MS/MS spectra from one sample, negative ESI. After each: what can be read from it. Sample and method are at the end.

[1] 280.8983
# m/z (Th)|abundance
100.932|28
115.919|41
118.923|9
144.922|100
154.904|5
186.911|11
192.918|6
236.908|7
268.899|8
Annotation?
Reads as inorganic or metal-containing ion. Estimated probability 0.80. Retention time: 1496 s. CE 21.5.

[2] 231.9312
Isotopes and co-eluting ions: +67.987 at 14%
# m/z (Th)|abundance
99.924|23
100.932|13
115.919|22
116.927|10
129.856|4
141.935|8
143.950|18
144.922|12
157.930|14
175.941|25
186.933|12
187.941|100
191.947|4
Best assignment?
Reads as inorganic or metal-containing ion. Estimated probability 0.80. Retention time: 1508 s. CE 21.5.

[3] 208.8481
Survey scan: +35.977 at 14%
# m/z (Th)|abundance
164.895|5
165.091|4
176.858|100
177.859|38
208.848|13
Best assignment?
Reads as inorganic or metal-containing ion. Estimated probability 0.80. Retention time: 1500 s. CE 21.5.

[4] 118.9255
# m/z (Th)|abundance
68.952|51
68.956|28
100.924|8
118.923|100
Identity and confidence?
Reads as inorganic or metal-containing ion. Estimated probability 0.80. The spectrum may be mixed. Retention time: 1506 s. CE 21.5.

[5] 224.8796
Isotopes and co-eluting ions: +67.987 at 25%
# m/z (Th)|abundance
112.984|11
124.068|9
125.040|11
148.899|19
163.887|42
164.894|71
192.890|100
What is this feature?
Reads as inorganic or metal-containing ion. Estimated probability 0.80. Retention time: 1507 s. CE 21.5.

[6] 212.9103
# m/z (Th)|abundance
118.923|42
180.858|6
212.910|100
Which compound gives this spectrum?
Reads as inorganic or metal-containing ion. Estimated probability 0.80. Retention time: 1496 s. CE 21.5.

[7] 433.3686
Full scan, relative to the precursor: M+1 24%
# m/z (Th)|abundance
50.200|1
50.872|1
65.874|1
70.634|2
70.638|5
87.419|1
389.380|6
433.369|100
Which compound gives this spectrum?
Ion formula C28H49O3-; adduct and structure open. A better scan would help confirm this. Retention time: 1498 s. CE 21.5.

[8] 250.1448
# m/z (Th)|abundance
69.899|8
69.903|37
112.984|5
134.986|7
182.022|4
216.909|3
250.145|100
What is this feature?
Reads as inorganic or metal-containing ion. A better scan would help confirm this. Estimated probability 0.78. The spectrum may be mixed. Retention time: 1499 s. CE 21.5.

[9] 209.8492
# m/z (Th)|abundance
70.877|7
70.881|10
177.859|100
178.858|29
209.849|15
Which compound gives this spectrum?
Reads as inorganic or metal-containing ion. Estimated probability 0.80. Retention time: 1500 s. CE 21.5.

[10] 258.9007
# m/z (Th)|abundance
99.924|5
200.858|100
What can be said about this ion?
Reads as inorganic or metal-containing ion. A better scan would help confirm this. Estimated probability 0.78. Retention time: 1499 s. CE 21.5.

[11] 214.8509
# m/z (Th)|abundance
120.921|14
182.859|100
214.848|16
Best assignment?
Reads as inorganic or metal-containing ion. A better scan would help confirm this. Estimated probability 0.78. The spectrum may be mixed. Retention time: 1500 s. CE 21.5.

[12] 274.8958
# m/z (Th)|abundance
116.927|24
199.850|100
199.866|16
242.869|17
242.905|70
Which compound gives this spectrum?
Reads as inorganic or metal-containing ion. A better scan would help confirm this. Estimated probability 0.78. Retention time: 1499 s. CE 21.5.

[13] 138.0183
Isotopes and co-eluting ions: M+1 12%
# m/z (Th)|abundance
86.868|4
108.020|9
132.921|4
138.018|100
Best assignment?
Reads as inorganic or metal-containing ion. A better scan would help confirm this. Estimated probability 0.78. Retention time: 1507 s. CE 21.5.

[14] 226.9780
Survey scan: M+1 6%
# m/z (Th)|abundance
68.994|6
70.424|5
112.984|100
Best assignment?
Reads as inorganic or metal-containing ion. A better scan would help confirm this. Estimated probability 0.78. Retention time: 1506 s. CE 21.5.

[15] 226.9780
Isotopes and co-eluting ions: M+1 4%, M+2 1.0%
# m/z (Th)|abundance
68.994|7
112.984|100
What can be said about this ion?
Reads as inorganic or metal-containing ion. A better scan would help confirm this. Estimated probability 0.78. Retention time: 1495 s. CE 21.5.

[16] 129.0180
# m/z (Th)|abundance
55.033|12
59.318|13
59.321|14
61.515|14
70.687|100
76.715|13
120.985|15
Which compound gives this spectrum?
Reads as inorganic or metal-containing ion. A better scan would help confirm this. Estimated probability 0.78. The spectrum may be mixed. Retention time: 1506 s. CE 21.5.

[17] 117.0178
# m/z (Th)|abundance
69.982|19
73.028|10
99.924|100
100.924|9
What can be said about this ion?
Reads as inorganic or metal-containing ion. Estimated probability 0.80. The spectrum may be mixed. Retention time: 1505 s. CE 21.5.

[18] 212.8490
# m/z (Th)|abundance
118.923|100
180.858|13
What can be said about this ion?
Reads as inorganic or metal-containing ion. Estimated probability 0.80. The spectrum may be mixed. Retention time: 1495 s. CE 21.5.

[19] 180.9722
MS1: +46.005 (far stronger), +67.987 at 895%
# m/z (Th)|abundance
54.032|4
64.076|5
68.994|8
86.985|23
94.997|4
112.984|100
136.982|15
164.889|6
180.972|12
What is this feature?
Reads as inorganic or metal-containing ion. Estimated probability 0.80. Retention time: 1497 s. CE 21.5.

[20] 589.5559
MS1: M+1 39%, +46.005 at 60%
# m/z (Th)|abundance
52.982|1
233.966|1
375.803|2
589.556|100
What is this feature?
Best ion formula, uncertain: C39H73O3-. Another ion of the same compound would help confirm this. Retention time: 1495 s. CE 21.5.

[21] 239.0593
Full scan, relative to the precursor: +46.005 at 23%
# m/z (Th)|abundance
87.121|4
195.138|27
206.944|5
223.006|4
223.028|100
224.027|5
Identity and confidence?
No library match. Formula candidates: C8H15O6S- 0.30. Retention time: 1505 s. CE 21.5.

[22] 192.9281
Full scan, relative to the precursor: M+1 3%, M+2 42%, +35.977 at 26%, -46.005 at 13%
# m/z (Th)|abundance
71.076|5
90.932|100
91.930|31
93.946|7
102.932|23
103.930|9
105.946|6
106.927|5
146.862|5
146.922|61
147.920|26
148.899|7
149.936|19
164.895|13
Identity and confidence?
Reads as inorganic or metal-containing ion. Estimated probability 0.80. Retention time: 1497 s. CE 21.5.

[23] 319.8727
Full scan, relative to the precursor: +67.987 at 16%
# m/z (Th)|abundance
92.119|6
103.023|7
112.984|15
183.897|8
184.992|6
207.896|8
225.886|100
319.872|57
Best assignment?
Reads as inorganic or metal-containing ion. Estimated probability 0.80. Retention time: 1497 s. CE 21.5.

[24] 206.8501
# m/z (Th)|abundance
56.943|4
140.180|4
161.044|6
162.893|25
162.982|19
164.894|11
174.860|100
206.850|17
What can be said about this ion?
Reads as inorganic or metal-containing ion. Estimated probability 0.80. The spectrum may be mixed. Retention time: 1498 s. CE 21.5.

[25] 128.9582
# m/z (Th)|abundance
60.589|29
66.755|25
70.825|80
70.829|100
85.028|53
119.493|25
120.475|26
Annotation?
Reads as inorganic or metal-containing ion. A better scan would help confirm this. Estimated probability 0.78. The spectrum may be mixed. Retention time: 1504 s. CE 21.5.

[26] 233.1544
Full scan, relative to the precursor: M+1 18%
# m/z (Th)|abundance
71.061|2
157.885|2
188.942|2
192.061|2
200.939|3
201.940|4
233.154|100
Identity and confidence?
Reads as inorganic or metal-containing ion. Estimated probability 0.80. Retention time: 1497 s. CE 21.5.

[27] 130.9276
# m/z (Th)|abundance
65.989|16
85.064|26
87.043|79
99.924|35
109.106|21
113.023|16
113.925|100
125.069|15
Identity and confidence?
Reads as inorganic or metal-containing ion. Estimated probability 0.80. The spectrum may be mixed. Retention time: 1508 s. CE 21.5.

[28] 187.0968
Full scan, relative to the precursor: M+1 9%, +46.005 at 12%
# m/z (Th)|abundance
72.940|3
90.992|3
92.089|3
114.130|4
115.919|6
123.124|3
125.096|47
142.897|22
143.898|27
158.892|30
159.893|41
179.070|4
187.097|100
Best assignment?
Reads as inorganic or metal-containing ion. A better scan would help confirm this. Estimated probability 0.78. Retention time: 1498 s. CE 21.5.

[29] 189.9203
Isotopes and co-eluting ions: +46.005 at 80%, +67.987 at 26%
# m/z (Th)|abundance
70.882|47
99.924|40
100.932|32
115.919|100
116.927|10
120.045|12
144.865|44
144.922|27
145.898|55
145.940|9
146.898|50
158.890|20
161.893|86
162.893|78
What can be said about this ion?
Reads as inorganic or metal-containing ion. Estimated probability 0.80. Retention time: 1498 s. CE 21.5.

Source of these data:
Source: Solanum lycopersicum
MS platform: Thermo Q Exactive Plus Orbitrap
Method: C30 reversed phase, negative mode
Strain: Moneymaker
Material: roots
Treatment: hypoxia (48 h waterlogging)
Extract: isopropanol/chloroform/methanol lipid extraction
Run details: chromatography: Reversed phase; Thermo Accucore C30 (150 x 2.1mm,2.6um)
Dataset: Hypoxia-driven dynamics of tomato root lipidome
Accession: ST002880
